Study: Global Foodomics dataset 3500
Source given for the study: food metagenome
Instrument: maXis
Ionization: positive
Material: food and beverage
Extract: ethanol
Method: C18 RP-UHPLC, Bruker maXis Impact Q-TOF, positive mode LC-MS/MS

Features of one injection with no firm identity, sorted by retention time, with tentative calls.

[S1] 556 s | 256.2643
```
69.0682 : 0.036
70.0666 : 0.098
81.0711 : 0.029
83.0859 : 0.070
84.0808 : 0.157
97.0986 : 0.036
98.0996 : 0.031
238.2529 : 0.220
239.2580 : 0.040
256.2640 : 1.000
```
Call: C16H34NO+; most likely C16H33NO as [M+H]+. No structure assigned. A better scan would help confirm this. Confidence 0.78.
Peak formulas, by exact mass: 256.2640 precursor; 238.2529 C16H32N+ (H2O lost); 84.0808 C5H10N+ (C11H24O lost); 83.0859 C6H11+ (C10H23NO lost)

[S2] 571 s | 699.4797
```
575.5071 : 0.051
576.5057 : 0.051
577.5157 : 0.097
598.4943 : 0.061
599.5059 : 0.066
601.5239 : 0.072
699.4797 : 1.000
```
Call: Tentative composition C39H70O8P+. What was isolated is the M+2 isotope of that ion.

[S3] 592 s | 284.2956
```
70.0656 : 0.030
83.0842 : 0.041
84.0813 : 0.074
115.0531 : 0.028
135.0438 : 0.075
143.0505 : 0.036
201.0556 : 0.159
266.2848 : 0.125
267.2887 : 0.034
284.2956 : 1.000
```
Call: Ion formula C18H38NO+; adduct and structure open. A better scan would help confirm this.

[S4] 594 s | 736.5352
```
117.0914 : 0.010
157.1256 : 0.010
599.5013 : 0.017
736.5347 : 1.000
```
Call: Likely the lipid HexCer 34:2;O3 (C40H75NO9, [M+Na]+). This ion alone may not settle the call. Confidence 0.89.
Peak formulas, by exact mass: 736.5347 precursor; 117.0914 C6H13O2+

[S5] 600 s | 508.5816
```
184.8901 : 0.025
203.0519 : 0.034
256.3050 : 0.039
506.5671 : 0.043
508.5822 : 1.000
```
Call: Tentative composition C35H74N+.

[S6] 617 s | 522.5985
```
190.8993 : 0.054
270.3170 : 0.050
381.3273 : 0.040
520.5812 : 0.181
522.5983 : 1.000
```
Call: Ion formula C36H76N+; adduct and structure open.

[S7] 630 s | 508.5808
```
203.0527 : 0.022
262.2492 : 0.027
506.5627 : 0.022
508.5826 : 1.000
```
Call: Ion formula C35H74N+; adduct and structure open. A better scan would help confirm this.

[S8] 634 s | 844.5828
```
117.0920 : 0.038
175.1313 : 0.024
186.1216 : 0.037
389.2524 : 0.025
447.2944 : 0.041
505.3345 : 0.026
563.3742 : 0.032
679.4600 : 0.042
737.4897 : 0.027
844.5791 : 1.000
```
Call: Tentative composition C47H84NNaO8P+. This ion alone may not settle the call.

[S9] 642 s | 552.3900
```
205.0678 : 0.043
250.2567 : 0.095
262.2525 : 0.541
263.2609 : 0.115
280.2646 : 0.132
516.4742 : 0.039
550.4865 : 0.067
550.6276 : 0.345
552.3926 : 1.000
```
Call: Tentative composition C31H54NO7+. Confidence 0.50.
Peak formulas, by exact mass: 552.3926 precursor; 280.2646 C18H34NO+; 262.2525 C18H32N+

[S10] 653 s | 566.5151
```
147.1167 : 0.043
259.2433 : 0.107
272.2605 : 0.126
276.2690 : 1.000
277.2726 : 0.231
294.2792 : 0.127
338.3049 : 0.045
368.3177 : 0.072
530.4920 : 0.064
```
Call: Likely the lipid Cer 35:2;O3 (C35H67NO4, [M+H]+). Confidence 0.81.
Peak formulas, by exact mass: 530.4920 C35H64NO2+ (2 H2O lost); 368.3177 C22H42NO3+ (C13H26O lost); 338.3049 C21H40NO2+; 294.2792 C19H36NO+; 276.2690 C19H34N+; 259.2433 C19H31+; 147.1167 C11H15+

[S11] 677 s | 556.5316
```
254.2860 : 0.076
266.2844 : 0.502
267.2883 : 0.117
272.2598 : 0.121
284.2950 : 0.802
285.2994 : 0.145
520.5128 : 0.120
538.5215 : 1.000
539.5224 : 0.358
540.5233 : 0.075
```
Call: Likely the lipid Cer 34:0;O3 (C34H69NO4, [M+H]+). Confidence 0.87.
Peak formulas, by exact mass: 538.5215 C34H68NO3+ (H2O lost); 284.2950 C18H38NO+; 272.2598 C16H34NO2+; 266.2844 C18H36N+

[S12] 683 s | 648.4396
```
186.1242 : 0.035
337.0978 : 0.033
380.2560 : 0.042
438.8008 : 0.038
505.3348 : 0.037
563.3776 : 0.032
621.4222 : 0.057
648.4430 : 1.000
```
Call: Tentative composition C39H63NNaO3S+. A better scan would help confirm this. Confidence 0.67.
Peak formulas, by exact mass: 648.4430 precursor; 505.3348 C31H48NNaOS+•; 380.2560 C23H35NNaO2+

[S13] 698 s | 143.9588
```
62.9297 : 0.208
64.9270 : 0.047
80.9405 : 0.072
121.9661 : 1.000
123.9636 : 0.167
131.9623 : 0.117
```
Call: Likely inorganic or metal-containing ion. Confidence 0.80.

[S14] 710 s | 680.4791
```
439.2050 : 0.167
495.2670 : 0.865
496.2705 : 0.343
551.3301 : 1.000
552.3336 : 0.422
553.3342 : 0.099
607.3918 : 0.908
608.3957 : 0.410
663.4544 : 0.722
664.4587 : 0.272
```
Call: [M+NH4]+ of C42H63O4P, probably Tris(2,4-di-tert-butylphenyl)phosphate, CC(C)(C)c1ccc(OP(=O)(Oc2ccc(C(C)(C)C)cc2C(C)(C)C)Oc2ccc(C(C)(C)C)cc2C(C)(C)C)c(C(C)(C)C)c1. Class: Organic phosphoric acids and derivatives. Confidence 0.80.
Candidates for C42H63O4P [M+NH4]+, with the chance of each: Tris(2,4-di-tert-butylphenyl)phosphate, CC(C)(C)c1ccc(OP(=O)(Oc2ccc(C(C)(C)C)cc2C(C)(C)C)Oc2ccc(C(C)(C)C)cc2C(C)(C)C)c(C(C)(C)C)c1 0.80; something else 0.20
Peak formulas, by exact mass: 663.4544 C42H64O4P+ (NH3 lost); 607.3918 C38H56O4P+ (C4H11N lost); 551.3301 C34H48O4P+ (C8H19N lost); 495.2670 C30H40O4P+ (C12H27N lost); 439.2050 C26H32O4P+

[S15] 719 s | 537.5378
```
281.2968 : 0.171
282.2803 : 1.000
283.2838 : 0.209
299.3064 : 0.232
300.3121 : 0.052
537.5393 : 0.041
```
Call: Tentatively N-[2-(hexadecanoylamino)ethyl]hexadecanamide, CCCCCCCCCCCCCCCC(=O)NCCNC(=O)CCCCCCCCCCCCCCC or a related isomer (C34H68N2O2, [M+H]+). Class: Fatty Acyls. Confidence 0.68.
Candidates for C34H68N2O2 [M+H]+, with the chance of each: N-[2-(hexadecanoylamino)ethyl]hexadecanamide, CCCCCCCCCCCCCCCC(=O)NCCNC(=O)CCCCCCCCCCCCCCC 0.68; something else 0.32
Peak formulas, by exact mass: 537.5393 precursor; 299.3064 C18H39N2O+; 282.2803 C18H36NO+

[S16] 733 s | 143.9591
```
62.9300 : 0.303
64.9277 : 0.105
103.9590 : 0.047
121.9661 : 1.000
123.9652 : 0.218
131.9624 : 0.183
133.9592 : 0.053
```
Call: Likely inorganic or metal-containing ion. Confidence 0.80.

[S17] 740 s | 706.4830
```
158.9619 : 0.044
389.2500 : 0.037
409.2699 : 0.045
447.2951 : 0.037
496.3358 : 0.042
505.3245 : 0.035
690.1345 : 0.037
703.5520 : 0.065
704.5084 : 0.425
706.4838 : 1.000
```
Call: Tentative composition C40H69NO7P+. A better scan would help confirm this.

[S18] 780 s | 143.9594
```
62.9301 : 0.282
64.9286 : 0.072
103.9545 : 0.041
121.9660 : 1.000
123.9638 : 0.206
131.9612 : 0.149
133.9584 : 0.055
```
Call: Likely inorganic or metal-containing ion. Confidence 0.80.

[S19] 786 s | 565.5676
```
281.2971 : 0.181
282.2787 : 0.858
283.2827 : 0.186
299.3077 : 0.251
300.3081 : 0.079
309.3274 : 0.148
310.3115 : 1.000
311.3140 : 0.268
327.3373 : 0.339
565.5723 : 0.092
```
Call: Likely N-[2-(hexadecanoylamino)ethyl]octadecanamide, CCCCCCCCCCCCCCCCCC(=O)NCCNC(=O)CCCCCCCCCCCCCCC or a close isomer (C36H72N2O2, [M+H]+). Class: Fatty Acyls. A better scan would help confirm this. Confidence 0.71.
Candidates for C36H72N2O2 [M+H]+, with the chance of each: N-[2-(hexadecanoylamino)ethyl]octadecanamide, CCCCCCCCCCCCCCCCCC(=O)NCCNC(=O)CCCCCCCCCCCCCCC 0.71; something else 0.29
Peak formulas, by exact mass: 565.5723 precursor; 327.3373 C20H43N2O+; 310.3115 C20H40NO+; 309.3274 C20H41N2+; 282.2787 C18H36NO+

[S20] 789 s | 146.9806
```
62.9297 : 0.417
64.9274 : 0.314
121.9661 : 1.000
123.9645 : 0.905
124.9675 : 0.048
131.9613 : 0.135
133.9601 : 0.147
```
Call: Likely inorganic or metal-containing ion. Confidence 0.80.

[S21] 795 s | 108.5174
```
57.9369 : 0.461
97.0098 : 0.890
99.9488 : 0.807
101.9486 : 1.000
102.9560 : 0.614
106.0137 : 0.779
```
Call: Likely inorganic or metal-containing ion. A better scan would help confirm this. Confidence 0.77.

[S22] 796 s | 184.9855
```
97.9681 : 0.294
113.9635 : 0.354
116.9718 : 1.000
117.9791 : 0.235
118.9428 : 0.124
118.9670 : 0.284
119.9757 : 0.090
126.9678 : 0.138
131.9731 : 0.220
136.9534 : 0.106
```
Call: Likely inorganic or metal-containing ion. Confidence 0.80.

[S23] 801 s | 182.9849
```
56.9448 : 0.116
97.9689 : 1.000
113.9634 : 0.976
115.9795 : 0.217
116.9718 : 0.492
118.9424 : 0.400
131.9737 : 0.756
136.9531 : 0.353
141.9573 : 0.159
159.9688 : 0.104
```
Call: Likely inorganic or metal-containing ion. Confidence 0.80.
